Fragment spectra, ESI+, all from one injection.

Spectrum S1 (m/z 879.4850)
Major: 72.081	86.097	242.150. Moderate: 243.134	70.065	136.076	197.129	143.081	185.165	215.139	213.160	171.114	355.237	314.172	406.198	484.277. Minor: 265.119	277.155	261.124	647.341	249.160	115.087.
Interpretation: Best ion formula, uncertain: C41H67N8O13+. Observed at 203 s.
Assigned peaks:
  277.155 C15H21N2O3+
  261.124 C14H17N2O3+
  249.160 C14H21N2O2+
  243.134 C11H19N2O4+
  242.150 C11H20N3O3+
  215.139 C10H19N2O3+
  213.160 C11H21N2O2+
  197.129 C10H17N2O2+
  185.165 C10H21N2O+
  171.114 C8H15N2O2+
  143.081 C6H11N2O2+
  136.076 C8H10NO+
  115.087 C5H11N2O+
  86.097 C5H12N+
  72.081 C4H10N+
  70.065 C4H8N+

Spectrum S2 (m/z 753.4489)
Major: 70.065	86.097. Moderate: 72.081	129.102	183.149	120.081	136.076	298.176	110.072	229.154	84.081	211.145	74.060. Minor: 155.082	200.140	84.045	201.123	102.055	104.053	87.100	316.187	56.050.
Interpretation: Likely formula C35H60N8O10 ([M+H]+, ion C35H61N8O10+). Observed at 208 s.
Assigned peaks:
  298.176 C14H24N3O4+
  211.145 C11H19N2O2+
  201.123 C9H17N2O3+
  200.140 C9H18N3O2+
  183.149 C10H19N2O+
  155.082 C7H11N2O2+
  136.076 C8H10NO+
  120.081 C8H10N+
  110.072 C5H8N3+
  102.055 C4H8NO2+
  86.097 C5H12N+
  84.081 C5H10N+
  84.045 C4H6NO+
  74.060 C3H8NO+
  72.081 C4H10N+
  70.065 C4H8N+
  56.050 C3H6N+

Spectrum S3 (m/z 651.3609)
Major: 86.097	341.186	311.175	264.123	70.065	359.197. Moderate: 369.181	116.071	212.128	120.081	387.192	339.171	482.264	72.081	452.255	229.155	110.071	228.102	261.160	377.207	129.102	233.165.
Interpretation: Best ion formula, uncertain: C32H51N4O10+. Observed at 203 s.
Assigned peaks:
  482.264 C24H38N2O8+•
  452.255 C28H36O5+•
  387.192 C21H27N2O5+
  377.207 C20H29N2O5+
  369.181 C21H25N2O4+
  359.197 C20H27N2O4+
  341.186 C20H25N2O3+
  339.171 C20H23N2O3+
  311.175 C19H23N2O2+
  264.123 C14H18NO4+
  261.160 C15H21N2O2+
  233.165 C14H21N2O+
  229.155 C11H21N2O3+
  228.102 C14H14NO2+
  212.128 C11H18NO3+
  120.081 C8H10N+
  116.071 C5H10NO2+
  110.071 C5H8N3+
  86.097 C5H12N+
  72.081 C4H10N+
  70.065 C4H8N+

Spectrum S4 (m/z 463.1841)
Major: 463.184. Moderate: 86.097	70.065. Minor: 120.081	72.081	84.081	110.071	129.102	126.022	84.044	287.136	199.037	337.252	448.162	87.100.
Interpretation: [M+Na]+ of C24H28N2O6; best candidate, uncertain: Diferuloyl putrescine, COc1cc(C=CC(=O)NCCCCNC(=O)C=Cc2ccc(O)c(OC)c2)ccc1O. Likely class: Cinnamic acids and derivatives. Observed at 208 s.
Assigned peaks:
  463.184 C24H28N2NaO6+ precursor
  287.136 C14H20N2NaO3+ loss of C10H8O3
  199.037 C10H8NaO3+
  120.081 C8H10N+
  86.097 C5H12N+
  84.081 C5H10N+
  84.044 C4H6NO+
  72.081 C4H10N+
  70.065 C4H8N+
Structure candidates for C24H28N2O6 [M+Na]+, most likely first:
  Diferuloyl putrescine, COc1cc(C=CC(=O)NCCCCNC(=O)C=Cc2ccc(O)c(OC)c2)ccc1O (66%)
  COc1ccc(C=CC(=O)NCCCCNC(=O)C=Cc2ccc(OC)c(O)c2)cc1O (5%)
  other (29%)

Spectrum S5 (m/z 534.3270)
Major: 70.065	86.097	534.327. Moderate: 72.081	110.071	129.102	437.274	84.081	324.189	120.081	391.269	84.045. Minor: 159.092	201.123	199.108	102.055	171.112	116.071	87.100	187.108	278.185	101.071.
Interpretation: Likely formula C25H45N5O6 ([M+Na]+, ion C25H45N5NaO6+). This ion alone may not settle the call. Observed at 191 s.
Assigned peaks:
  534.327 C25H45N5NaO6+ precursor
  437.274 C20H38N4NaO5+ loss of C5H7NO
  278.185 C13H25N3NaO2+
  201.123 C9H17N2O3+
  199.108 C9H15N2O3+
  187.108 C8H15N2O3+
  171.112 C8H15N2O2+
  159.092 C10H11N2+
  120.081 C8H10N+
  116.071 C5H10NO2+
  110.071 C5H8N3+
  102.055 C4H8NO2+
  101.071 C4H9N2O+
  86.097 C5H12N+
  84.081 C5H10N+
  84.045 C4H6NO+
  72.081 C4H10N+
  70.065 C4H8N+

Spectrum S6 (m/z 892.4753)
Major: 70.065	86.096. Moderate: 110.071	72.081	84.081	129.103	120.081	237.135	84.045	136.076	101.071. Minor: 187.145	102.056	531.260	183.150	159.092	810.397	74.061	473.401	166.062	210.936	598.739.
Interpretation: Fragments with one fitting formula: 159.092 C10H11N2+, 136.076 C8H10NO+, 120.081 C8H10N+, 110.071 C5H8N3+, 102.056 C4H8NO2+, 101.071 C4H9N2O+, 86.096 C5H12N+, 84.081 C5H10N+, 84.045 C4H6NO+, 74.061 C3H8NO+, 72.081 C4H10N+, 70.065 C4H8N+. No formula scored well. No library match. Observed at 200 s.

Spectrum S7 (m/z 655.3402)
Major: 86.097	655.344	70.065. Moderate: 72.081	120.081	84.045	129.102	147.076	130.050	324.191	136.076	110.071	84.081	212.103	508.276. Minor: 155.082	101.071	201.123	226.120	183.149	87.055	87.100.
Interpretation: Likely formula C31H48N6O8 ([M+Na]+, ion C31H48N6NaO8+). This ion alone may not settle the call. Observed at 203 s.
Assigned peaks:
  655.344 C31H48N6NaO8+ precursor
  212.103 C9H14N3O3+
  201.123 C9H17N2O3+
  183.149 C10H19N2O+
  155.082 C7H11N2O2+
  147.076 C5H11N2O3+
  136.076 C8H10NO+
  130.050 C5H8NO3+
  120.081 C8H10N+
  110.071 C5H8N3+
  101.071 C4H9N2O+
  87.055 C3H7N2O+
  86.097 C5H12N+
  84.081 C5H10N+
  84.045 C4H6NO+
  72.081 C4H10N+
  70.065 C4H8N+

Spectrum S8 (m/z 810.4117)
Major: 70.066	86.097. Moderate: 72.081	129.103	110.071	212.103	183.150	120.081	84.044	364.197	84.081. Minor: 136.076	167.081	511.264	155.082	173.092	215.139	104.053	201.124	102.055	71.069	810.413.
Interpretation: Likely formula C37H57N9O10 ([M+Na]+, ion C37H57N9NaO10+). This ion alone may not settle the call. Observed at 200 s.
Assigned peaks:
  810.413 C37H57N9NaO10+ precursor
  215.139 C10H19N2O3+
  212.103 C9H14N3O3+
  201.124 C9H17N2O3+
  183.150 C10H19N2O+
  173.092 C7H13N2O3+
  167.081 C8H11N2O2+
  155.082 C7H11N2O2+
  136.076 C8H10NO+
  120.081 C8H10N+
  110.071 C5H8N3+
  102.055 C4H8NO2+
  86.097 C5H12N+
  84.081 C5H10N+
  84.044 C4H6NO+
  72.081 C4H10N+
  70.066 C4H8N+

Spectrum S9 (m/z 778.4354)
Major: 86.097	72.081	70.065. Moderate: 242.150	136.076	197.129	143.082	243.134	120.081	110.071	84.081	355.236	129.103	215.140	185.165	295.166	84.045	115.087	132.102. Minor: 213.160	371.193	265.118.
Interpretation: Best ion formula, uncertain: C37H60N7O11+. Observed at 213 s.
Assigned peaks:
  371.193 C16H27N4O6+
  295.166 C15H23N2O4+
  265.118 C13H17N2O4+
  243.134 C11H19N2O4+
  242.150 C11H20N3O3+
  215.140 C10H19N2O3+
  213.160 C11H21N2O2+
  197.129 C10H17N2O2+
  185.165 C10H21N2O+
  143.082 C6H11N2O2+
  136.076 C8H10NO+
  132.102 C6H14NO2+
  120.081 C8H10N+
  115.087 C5H11N2O+
  110.071 C5H8N3+
  86.097 C5H12N+
  84.081 C5H10N+
  84.045 C4H6NO+
  72.081 C4H10N+
  70.065 C4H8N+

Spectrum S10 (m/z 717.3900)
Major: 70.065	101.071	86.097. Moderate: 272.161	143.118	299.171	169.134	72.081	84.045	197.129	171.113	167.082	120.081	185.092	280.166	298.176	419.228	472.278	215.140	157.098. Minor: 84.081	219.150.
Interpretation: Likely formula C34H52N8O9 ([M+H]+, ion C34H53N8O9+). Observed at 197 s.
Assigned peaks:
  472.278 C21H38N5O7+
  298.176 C14H24N3O4+
  280.166 C14H22N3O3+
  272.161 C12H22N3O4+
  219.150 C13H19N2O+
  215.140 C10H19N2O3+
  197.129 C10H17N2O2+
  185.092 C8H13N2O3+
  171.113 C8H15N2O2+
  169.134 C9H17N2O+
  167.082 C8H11N2O2+
  157.098 C7H13N2O2+
  143.118 C7H15N2O+
  120.081 C8H10N+
  101.071 C4H9N2O+
  86.097 C5H12N+
  84.081 C5H10N+
  84.045 C4H6NO+
  72.081 C4H10N+
  70.065 C4H8N+

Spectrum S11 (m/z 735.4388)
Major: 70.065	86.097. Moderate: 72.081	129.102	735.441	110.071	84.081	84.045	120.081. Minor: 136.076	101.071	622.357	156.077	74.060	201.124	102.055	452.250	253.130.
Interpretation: Best ion formula, uncertain: C35H59N8O9+. This ion alone may not settle the call. Observed at 199 s.
Assigned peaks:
  735.441 C35H59N8O9+ precursor
  622.357 C29H48N7O8+ loss of C6H11NO
  452.250 C21H34N5O6+
  253.130 C11H17N4O3+
  201.124 C9H17N2O3+
  156.077 C6H10N3O2+
  136.076 C8H10NO+
  120.081 C8H10N+
  110.071 C5H8N3+
  102.055 C4H8NO2+
  101.071 C4H9N2O+
  86.097 C5H12N+
  84.081 C5H10N+
  84.045 C4H6NO+
  74.060 C3H8NO+
  72.081 C4H10N+
  70.065 C4H8N+

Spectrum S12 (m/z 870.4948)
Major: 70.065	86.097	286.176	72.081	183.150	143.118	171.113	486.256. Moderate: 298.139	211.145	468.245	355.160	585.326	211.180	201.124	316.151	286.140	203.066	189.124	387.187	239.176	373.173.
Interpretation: Best ion formula, uncertain: C39H68N9O13+. This ion alone may not settle the call. Observed at 199 s.
Assigned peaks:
  355.160 C14H27O10+
  316.151 C13H22N3O6+
  298.139 C11H18N6O4+•
  286.176 C13H24N3O4+
  286.140 C12H20N3O5+
  239.176 C13H23N2O2+
  211.180 C12H23N2O+
  211.145 C11H19N2O2+
  203.066 C7H11N2O5+
  201.124 C9H17N2O3+
  189.124 C8H17N2O3+
  183.150 C10H19N2O+
  171.113 C8H15N2O2+
  143.118 C7H15N2O+
  86.097 C5H12N+
  72.081 C4H10N+
  70.065 C4H8N+

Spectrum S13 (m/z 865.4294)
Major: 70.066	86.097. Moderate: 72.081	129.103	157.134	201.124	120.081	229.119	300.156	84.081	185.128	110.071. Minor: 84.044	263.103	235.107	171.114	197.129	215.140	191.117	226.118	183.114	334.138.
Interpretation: Best ion formula, uncertain: C39H61N8O14+. Observed at 202 s.
Assigned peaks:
  263.103 C13H15N2O4+
  235.107 C12H15N2O3+
  229.119 C10H17N2O4+
  201.124 C9H17N2O3+
  197.129 C10H17N2O2+
  185.128 C9H17N2O2+
  183.114 C9H15N2O2+
  157.134 C8H17N2O+
  120.081 C8H10N+
  110.071 C5H8N3+
  86.097 C5H12N+
  84.081 C5H10N+
  84.044 C4H6NO+
  72.081 C4H10N+
  70.066 C4H8N+

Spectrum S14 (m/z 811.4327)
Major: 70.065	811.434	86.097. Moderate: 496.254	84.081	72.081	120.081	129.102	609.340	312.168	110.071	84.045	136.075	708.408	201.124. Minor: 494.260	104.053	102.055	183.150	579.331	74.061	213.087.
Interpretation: Likely formula C38H60N8O10 ([M+Na]+, ion C38H60N8NaO10+). Likely class: Polypeptides. This ion alone may not settle the call. Observed at 208 s.
Assigned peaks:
  811.434 C38H60N8NaO10+ precursor
  201.124 C9H17N2O3+
  183.150 C10H19N2O+
  136.075 C8H10NO+
  120.081 C8H10N+
  110.071 C5H8N3+
  102.055 C4H8NO2+
  86.097 C5H12N+
  84.081 C5H10N+
  84.045 C4H6NO+
  74.061 C3H8NO+
  72.081 C4H10N+
  70.065 C4H8N+

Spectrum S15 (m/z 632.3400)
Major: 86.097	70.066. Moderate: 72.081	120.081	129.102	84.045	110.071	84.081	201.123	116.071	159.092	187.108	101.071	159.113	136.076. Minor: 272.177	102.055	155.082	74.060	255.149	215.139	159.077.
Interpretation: Best ion formula, uncertain: C30H46N7O8+. This scan alone may not settle the call. Observed at 192 s.
Assigned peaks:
  255.149 C16H19N2O+
  215.139 C10H19N2O3+
  201.123 C9H17N2O3+
  187.108 C8H15N2O3+
  159.113 C7H15N2O2+
  159.092 C10H11N2+
  159.077 C6H11N2O3+
  155.082 C7H11N2O2+
  136.076 C8H10NO+
  120.081 C8H10N+
  116.071 C5H10NO2+
  110.071 C5H8N3+
  102.055 C4H8NO2+
  101.071 C4H9N2O+
  86.097 C5H12N+
  84.081 C5H10N+
  84.045 C4H6NO+
  74.060 C3H8NO+
  72.081 C4H10N+
  70.066 C4H8N+

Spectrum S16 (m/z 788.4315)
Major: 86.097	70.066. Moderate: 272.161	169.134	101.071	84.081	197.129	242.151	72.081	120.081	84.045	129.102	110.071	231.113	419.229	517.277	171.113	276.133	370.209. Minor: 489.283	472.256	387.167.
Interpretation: Likely formula C37H57N9O10 ([M+H]+, ion C37H58N9O10+). Likely class: Polypeptides. Observed at 200 s.
Assigned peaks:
  276.133 C12H16N6O2+•
  272.161 C12H22N3O4+
  242.151 C11H20N3O3+
  231.113 C13H15N2O2+
  197.129 C10H17N2O2+
  171.113 C8H15N2O2+
  169.134 C9H17N2O+
  120.081 C8H10N+
  110.071 C5H8N3+
  101.071 C4H9N2O+
  86.097 C5H12N+
  84.081 C5H10N+
  84.045 C4H6NO+
  72.081 C4H10N+
  70.066 C4H8N+

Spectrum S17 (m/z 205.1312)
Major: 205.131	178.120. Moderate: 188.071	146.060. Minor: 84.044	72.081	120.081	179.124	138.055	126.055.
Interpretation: Best ion formula, uncertain: C10H18N2NaO+. Observed at 195 s.
Assigned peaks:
  205.131 C10H18N2NaO+ precursor
  178.120 C9H17NNaO+ loss of HCN
  120.081 C8H10N+ loss of C2H8NNaO
  84.044 C4H6NO+ loss of C6H12NNa
  72.081 C4H10N+ loss of C6H8NNaO

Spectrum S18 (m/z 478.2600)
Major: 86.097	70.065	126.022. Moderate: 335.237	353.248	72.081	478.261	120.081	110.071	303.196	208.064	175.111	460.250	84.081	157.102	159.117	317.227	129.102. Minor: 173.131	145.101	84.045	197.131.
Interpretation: Best ion formula, uncertain: C26H40NO5S+. Likely class: Steroids and steroid derivatives. Observed at 210 s.
Assigned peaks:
  478.261 C26H40NO5S+ precursor
  353.248 C24H33O2+ loss of C2H7NO3S
  335.237 C24H31O+ loss of C2H9NO4S
  317.227 C24H29+ loss of C2H11NO5S
  303.196 C19H27O3+ loss of C7H13NO2S
  208.064 C7H14NO4S+
  175.111 C12H15O+
  159.117 C12H15+
  157.102 C12H13+
  145.101 C11H13+
  126.022 C2H8NO3S+
  120.081 C8H10N+
  86.097 C5H12N+
  84.081 C5H10N+
  84.045 C4H6NO+
  72.081 C4H10N+
  70.065 C4H8N+

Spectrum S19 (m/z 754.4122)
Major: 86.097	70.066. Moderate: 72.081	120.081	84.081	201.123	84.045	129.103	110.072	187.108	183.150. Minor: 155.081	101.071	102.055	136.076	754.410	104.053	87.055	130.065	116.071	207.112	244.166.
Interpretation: Likely formula C36H57N7O9 ([M+Na]+, ion C36H57N7NaO9+). This ion alone may not settle the call. Observed at 217 s.
Assigned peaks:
  754.410 C36H57N7NaO9+ precursor
  244.166 C11H22N3O3+
  207.112 C11H15N2O2+
  201.123 C9H17N2O3+
  187.108 C8H15N2O3+
  183.150 C10H19N2O+
  155.081 C7H11N2O2+
  136.076 C8H10NO+
  130.065 C9H8N+
  120.081 C8H10N+
  116.071 C5H10NO2+
  110.072 C5H8N3+
  102.055 C4H8NO2+
  101.071 C4H9N2O+
  87.055 C3H7N2O+
  86.097 C5H12N+
  84.081 C5H10N+
  84.045 C4H6NO+
  72.081 C4H10N+
  70.066 C4H8N+

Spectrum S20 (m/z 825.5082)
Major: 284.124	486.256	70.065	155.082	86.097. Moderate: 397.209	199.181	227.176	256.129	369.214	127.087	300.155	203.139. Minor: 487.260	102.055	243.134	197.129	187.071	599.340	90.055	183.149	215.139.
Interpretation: Best ion formula, uncertain: C39H69N8O11+. Observed at 217 s.
Assigned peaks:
  599.340 C27H47N6O9+
  486.256 C21H36N5O8+
  300.155 C13H22N3O5+
  284.124 C12H18N3O5+
  256.129 C11H18N3O4+
  243.134 C11H19N2O4+
  227.176 C12H23N2O2+
  215.139 C10H19N2O3+
  203.139 C9H19N2O3+
  199.181 C11H23N2O+
  197.129 C10H17N2O2+
  187.071 C7H11N2O4+
  183.149 C10H19N2O+
  155.082 C7H11N2O2+
  127.087 C6H11N2O+
  102.055 C4H8NO2+
  90.055 C3H8NO2+
  86.097 C5H12N+
  70.065 C4H8N+

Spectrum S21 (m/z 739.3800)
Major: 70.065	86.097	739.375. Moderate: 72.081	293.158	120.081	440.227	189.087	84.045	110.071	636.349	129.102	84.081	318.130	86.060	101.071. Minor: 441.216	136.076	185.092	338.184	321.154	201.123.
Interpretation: Fragments with one fitting formula: 136.076 C8H10NO+, 120.081 C8H10N+, 110.071 C5H8N3+, 101.071 C4H9N2O+, 86.097 C5H12N+, 86.060 C4H8NO+, 84.081 C5H10N+, 84.045 C4H6NO+, 72.081 C4H10N+, 70.065 C4H8N+. No formula scored well. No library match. Observed at 197 s.

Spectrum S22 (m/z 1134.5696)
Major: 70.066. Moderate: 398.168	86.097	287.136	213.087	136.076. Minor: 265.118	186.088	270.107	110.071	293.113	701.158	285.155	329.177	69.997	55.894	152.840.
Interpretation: Fragments with one fitting formula: 136.076 C8H10NO+, 110.071 C5H8N3+, 86.097 C5H12N+, 70.066 C4H8N+. No formula scored well. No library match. Observed at 194 s.

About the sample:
Organism or sample type: Mus musculus
MS platform: Q Exactive
Study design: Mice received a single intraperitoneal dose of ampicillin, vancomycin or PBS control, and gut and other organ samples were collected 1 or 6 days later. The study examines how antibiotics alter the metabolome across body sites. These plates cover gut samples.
Sample: material: jejunum; method: reverse phase C18, positive ESI, Q Exactive; extract: methanol-water (1:1)
Title: ABX 3D Mouse Plates 1-16
Keywords: 3DMouse
